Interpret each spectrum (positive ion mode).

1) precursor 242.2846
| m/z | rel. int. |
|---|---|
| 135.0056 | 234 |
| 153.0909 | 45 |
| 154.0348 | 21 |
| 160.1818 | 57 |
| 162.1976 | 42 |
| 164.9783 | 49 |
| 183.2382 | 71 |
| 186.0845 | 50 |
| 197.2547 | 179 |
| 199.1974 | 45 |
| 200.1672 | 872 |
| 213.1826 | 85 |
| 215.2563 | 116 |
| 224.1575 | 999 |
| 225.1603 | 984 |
Best ion formula, uncertain: C16H36N+. Much of the strong signal is not assigned to this ion. RT = 549 s

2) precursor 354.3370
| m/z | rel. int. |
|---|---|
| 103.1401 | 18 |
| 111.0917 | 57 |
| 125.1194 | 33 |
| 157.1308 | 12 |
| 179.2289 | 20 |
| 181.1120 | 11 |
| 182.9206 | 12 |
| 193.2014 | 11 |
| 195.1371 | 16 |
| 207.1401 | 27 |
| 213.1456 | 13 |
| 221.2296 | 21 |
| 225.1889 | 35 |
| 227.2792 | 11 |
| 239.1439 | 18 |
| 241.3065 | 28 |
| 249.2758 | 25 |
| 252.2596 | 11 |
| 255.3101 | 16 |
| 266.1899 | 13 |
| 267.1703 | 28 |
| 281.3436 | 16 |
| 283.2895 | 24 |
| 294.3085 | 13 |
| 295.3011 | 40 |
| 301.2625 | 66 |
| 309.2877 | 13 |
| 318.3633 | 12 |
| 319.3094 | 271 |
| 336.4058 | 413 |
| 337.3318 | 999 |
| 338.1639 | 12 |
Best ion formula, uncertain: C22H44NO2+. RT = 548 s

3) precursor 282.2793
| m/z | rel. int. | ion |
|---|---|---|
| 95.0856 | 50 | C7H11+ |
| 97.0650 | 21 | C6H9O+ |
| 97.1013 | 77 | C7H13+ |
| 100.0758 | 42 | C5H10NO+ |
| 107.0858 | 11 | C8H11+ |
| 109.1013 | 46 | C8H13+ |
| 111.0807 | 25 | C7H11O+ |
| 111.1170 | 65 | C8H15+ |
| 114.0915 | 64 | C6H12NO+ |
| 121.1014 | 42 | C9H13+ |
| 123.1169 | 27 | C9H15+ |
| 125.0963 | 27 | C8H13O+ |
| 125.1328 | 18 | C9H17+ |
| 128.1073 | 54 | C7H14NO+ |
| 135.1171 | 59 | C10H15+ |
| 137.1326 | 19 | C10H17+ |
| 139.1119 | 26 | C9H15O+ |
| 142.1229 | 32 | C8H16NO+ |
| 149.1328 | 51 | C11H17+ |
| 151.1483 | 17 | C11H19+ |
| 153.1279 | 20 | C10H17O+ |
| 156.1389 | 28 | C9H18NO+ |
| 163.1485 | 35 |  |
| 165.1647 | 14 | C12H21+ |
| 167.1434 | 14 | C11H19O+ |
| 170.1543 | 25 | C10H20NO+ |
| 177.1642 | 24 |  |
| 184.1700 | 23 | C11H22NO+ |
| 191.1801 | 20 |  |
| 198.1854 | 21 | C12H24NO+ |
| 212.2017 | 19 | C13H26NO+ |
| 226.2170 | 15 | C14H28NO+ |
| 247.2426 | 190 | C18H31+ |
| 252.2686 | 10 | C17H34N+ |
| 265.2532 | 188 | C18H33O+ |
| 282.2798 | 999 | C18H36NO+ precursor |
A weak lead: FA 18:1 amide, C18H35NO, [M+H]+. Estimated probability 0.61. RT = 525 s

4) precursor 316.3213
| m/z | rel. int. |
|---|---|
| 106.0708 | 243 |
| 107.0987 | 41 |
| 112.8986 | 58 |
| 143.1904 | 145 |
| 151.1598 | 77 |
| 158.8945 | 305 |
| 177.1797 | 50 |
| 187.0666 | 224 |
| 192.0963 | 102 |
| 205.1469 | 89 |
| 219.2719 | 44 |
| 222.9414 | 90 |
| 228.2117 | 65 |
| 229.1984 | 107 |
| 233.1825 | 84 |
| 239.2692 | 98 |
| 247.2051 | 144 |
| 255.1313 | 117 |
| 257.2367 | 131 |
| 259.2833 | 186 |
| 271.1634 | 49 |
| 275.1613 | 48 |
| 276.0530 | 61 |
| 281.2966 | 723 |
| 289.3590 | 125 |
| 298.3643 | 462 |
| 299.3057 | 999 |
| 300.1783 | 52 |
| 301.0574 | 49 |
Best ion formula, uncertain: C19H42NO2+. RT = 534 s

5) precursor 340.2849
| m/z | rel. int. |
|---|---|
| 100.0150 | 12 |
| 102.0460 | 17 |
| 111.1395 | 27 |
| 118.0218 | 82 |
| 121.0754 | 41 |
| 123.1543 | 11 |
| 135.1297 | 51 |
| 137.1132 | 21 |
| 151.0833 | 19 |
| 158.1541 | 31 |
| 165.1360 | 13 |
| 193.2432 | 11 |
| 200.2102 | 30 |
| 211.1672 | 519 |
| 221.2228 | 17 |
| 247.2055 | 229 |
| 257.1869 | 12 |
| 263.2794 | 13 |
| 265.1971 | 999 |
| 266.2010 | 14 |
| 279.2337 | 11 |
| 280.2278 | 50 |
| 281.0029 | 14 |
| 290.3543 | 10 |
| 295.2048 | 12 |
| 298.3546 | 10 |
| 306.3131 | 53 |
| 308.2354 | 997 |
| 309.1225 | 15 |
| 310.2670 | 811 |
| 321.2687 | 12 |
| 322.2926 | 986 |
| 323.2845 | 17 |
Best ion formula, uncertain: C20H38NO3+. Much of the strong signal is not assigned to this ion. RT = 533 s

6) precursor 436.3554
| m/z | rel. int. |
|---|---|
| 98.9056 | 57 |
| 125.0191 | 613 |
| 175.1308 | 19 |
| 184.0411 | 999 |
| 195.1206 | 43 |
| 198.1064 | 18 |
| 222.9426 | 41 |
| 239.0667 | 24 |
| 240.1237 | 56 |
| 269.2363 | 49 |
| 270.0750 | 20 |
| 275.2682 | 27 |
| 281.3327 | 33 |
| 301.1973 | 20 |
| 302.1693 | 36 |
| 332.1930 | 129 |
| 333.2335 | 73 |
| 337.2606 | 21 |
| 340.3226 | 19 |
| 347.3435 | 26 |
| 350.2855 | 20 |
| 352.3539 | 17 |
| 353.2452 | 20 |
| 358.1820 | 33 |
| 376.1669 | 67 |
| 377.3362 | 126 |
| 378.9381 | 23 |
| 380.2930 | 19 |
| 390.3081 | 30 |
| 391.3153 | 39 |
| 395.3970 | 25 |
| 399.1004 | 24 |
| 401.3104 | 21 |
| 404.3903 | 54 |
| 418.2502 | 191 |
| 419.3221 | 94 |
Best ion formula, uncertain: C23H51NO4P+. This scan alone may not settle the call. RT = 569 s

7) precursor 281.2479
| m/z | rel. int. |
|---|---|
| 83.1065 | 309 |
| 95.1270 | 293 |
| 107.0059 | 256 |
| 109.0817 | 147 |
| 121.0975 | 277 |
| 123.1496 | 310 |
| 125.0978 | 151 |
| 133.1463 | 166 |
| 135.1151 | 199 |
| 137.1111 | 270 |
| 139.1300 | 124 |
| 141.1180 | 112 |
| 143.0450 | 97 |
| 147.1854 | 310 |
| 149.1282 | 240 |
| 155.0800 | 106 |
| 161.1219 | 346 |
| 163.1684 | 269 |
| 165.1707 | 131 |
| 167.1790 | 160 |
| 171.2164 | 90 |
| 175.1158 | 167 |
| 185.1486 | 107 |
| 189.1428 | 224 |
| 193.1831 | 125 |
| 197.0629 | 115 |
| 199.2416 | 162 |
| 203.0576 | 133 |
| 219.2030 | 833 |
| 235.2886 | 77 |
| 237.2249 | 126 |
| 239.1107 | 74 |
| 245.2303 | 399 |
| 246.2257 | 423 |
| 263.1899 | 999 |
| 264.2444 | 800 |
Best ion formula, uncertain: C18H33O2+. Much of the strong signal is not assigned to this ion. RT = 537 s

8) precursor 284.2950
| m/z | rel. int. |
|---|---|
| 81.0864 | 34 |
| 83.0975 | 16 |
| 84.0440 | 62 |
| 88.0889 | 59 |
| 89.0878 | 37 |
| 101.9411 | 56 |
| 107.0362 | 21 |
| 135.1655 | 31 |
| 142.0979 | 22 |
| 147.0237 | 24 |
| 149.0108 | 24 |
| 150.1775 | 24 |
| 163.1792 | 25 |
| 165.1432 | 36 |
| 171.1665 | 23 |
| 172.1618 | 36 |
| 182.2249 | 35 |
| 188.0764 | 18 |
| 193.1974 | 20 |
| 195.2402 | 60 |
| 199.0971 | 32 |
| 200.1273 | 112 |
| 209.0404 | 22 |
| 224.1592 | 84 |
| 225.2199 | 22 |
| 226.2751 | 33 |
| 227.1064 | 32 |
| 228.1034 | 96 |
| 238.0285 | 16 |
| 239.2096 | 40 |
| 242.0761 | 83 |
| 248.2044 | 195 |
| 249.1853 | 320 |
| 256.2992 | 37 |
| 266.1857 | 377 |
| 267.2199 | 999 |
Best ion formula, uncertain: C18H38NO+. Much of the strong signal is not assigned to this ion. RT = 532 s

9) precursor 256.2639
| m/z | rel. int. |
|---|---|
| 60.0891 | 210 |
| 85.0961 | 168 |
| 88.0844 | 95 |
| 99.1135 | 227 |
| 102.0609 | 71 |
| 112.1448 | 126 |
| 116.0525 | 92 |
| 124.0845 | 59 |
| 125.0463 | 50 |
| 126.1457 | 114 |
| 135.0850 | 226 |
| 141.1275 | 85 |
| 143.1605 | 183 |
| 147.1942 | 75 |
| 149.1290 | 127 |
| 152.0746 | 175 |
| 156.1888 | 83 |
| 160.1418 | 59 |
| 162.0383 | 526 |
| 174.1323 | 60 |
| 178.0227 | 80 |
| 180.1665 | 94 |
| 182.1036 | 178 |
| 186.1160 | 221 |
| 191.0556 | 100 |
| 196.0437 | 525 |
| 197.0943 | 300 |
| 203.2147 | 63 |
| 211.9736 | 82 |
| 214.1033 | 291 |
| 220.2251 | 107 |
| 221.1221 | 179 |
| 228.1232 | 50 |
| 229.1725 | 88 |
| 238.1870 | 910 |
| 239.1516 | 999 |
Best ion formula, uncertain: C16H34NO+. This scan alone may not settle the call. Much of the strong signal is not assigned to this ion. RT = 542 s

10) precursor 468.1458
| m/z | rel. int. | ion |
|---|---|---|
| 105.0700 | 999 | C8H9+ |
| 167.9942 | 41 | C7H6NS2+ |
| 197.0968 | 23 |  |
| 223.1124 | 26 |  |
| 260.0201 | 22 |  |
| 273.1648 | 18 |  |
| 286.0370 | 13 |  |
| 301.1594 | 254 | C22H21O+ |
| 364.0832 | 512 | C21H18NOS2+ |
| 390.0983 | 52 | C23H20NOS2+ |
| 468.1459 | 969 | C29H26NOS2+ precursor |
Best ion formula, uncertain: C29H26NOS2+. Estimated probability 0.60. RT = 541 s

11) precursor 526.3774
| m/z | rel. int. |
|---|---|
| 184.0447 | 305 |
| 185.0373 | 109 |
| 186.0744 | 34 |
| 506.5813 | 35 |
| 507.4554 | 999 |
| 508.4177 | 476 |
Best ion formula, uncertain: C26H55NO7P+. The selected precursor is its M+2 isotope peak. RT = 561 s

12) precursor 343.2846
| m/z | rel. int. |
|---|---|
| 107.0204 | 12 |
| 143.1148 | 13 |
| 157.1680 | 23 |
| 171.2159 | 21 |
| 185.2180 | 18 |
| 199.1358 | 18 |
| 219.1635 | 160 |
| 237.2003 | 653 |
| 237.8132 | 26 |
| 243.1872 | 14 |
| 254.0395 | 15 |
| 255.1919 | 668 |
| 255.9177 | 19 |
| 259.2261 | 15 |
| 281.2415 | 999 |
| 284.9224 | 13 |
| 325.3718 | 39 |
Composition C20H39O4+; not identified further. This scan alone may not settle the call. Much of the strong signal is not assigned to this ion. RT = 536 s

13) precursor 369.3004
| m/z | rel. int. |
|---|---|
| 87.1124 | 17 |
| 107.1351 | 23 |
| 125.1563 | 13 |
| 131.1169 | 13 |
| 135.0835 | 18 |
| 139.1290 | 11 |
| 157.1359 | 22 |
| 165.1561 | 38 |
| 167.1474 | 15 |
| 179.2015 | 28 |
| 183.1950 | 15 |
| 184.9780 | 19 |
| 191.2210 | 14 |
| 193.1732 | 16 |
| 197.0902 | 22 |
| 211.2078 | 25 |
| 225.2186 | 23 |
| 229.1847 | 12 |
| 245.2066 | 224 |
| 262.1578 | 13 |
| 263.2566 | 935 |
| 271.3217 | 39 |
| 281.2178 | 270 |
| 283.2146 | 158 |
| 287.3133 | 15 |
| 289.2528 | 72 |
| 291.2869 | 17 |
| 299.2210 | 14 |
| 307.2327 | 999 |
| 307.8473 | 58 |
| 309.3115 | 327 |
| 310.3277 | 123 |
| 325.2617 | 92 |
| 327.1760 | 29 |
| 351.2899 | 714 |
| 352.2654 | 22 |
Best ion formula, uncertain: C22H41O4+. Much of the strong signal is not assigned to this ion. RT = 563 s

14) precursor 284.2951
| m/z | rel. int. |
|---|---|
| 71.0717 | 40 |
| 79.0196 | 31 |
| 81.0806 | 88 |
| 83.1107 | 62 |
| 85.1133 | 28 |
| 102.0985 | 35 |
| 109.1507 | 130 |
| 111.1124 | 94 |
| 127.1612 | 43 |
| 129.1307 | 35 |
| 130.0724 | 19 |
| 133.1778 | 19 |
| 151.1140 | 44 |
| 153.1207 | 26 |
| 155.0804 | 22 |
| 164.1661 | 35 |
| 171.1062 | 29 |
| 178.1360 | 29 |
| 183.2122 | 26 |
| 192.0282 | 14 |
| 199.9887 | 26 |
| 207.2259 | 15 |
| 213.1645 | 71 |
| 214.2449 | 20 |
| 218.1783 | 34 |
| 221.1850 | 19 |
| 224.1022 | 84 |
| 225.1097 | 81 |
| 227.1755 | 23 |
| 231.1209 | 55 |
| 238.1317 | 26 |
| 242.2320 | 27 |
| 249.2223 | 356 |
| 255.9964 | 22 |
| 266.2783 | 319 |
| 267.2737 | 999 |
Best ion formula, uncertain: C18H38NO+. Much of the strong signal is not assigned to this ion. RT = 574 s

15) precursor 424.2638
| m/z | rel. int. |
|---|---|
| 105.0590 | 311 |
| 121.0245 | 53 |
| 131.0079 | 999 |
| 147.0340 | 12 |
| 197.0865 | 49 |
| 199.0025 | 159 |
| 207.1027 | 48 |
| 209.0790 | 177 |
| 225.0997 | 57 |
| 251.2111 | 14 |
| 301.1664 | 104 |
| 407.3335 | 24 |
Composition C30H34NO+; not identified further. This scan alone may not settle the call. Much of the strong signal is not assigned to this ion. RT = 560 s

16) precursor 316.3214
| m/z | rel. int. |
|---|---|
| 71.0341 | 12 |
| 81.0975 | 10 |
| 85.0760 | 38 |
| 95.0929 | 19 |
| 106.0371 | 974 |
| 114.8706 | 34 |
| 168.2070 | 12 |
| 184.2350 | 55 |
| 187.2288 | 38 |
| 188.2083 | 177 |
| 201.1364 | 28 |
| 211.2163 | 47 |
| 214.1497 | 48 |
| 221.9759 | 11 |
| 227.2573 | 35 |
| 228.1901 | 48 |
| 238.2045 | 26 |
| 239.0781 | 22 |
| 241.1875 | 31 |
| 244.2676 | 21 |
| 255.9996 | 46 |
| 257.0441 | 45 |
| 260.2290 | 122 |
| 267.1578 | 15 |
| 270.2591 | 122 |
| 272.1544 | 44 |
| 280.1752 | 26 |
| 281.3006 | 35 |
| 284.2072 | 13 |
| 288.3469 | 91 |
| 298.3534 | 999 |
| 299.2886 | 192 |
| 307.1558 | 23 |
Best ion formula, uncertain: C19H42NO2+. Much of the strong signal is not assigned to this ion. RT = 576 s

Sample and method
Organism or sample type: Homo sapiens
Acquired on: LTQ Orbitrap Velos
Sample metadata: treatment: mock infection; material: cells; strain: HEK293T-ACE2
Data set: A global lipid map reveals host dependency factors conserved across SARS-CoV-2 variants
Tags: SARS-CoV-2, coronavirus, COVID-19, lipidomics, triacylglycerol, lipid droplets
